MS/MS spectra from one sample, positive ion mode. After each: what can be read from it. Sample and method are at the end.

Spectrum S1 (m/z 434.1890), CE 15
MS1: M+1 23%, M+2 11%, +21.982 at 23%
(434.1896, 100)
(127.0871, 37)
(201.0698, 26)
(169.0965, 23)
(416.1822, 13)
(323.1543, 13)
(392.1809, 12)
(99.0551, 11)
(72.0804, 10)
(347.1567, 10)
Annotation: Neutral losses: C2H2O to 392.1809. Ranked ion formulas (unconfirmed): C25H28N3O2S+ (96% of fragment height). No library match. Retention 100 s.

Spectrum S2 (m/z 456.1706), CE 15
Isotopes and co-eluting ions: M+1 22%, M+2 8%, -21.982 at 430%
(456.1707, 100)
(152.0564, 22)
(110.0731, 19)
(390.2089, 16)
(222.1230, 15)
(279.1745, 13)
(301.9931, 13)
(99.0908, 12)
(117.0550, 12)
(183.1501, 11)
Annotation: No formula scored well. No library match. Retention 101 s.

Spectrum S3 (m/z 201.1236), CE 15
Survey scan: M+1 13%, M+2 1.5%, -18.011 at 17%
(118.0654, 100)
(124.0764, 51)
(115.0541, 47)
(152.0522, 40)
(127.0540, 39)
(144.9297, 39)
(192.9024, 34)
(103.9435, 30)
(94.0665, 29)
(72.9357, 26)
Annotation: Ranked ion formulas (unconfirmed): C9H17N2O3+ (39% of fragment height). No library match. Retention 105 s.

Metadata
Mass spectrometer: Waters SYNAPT G2-S
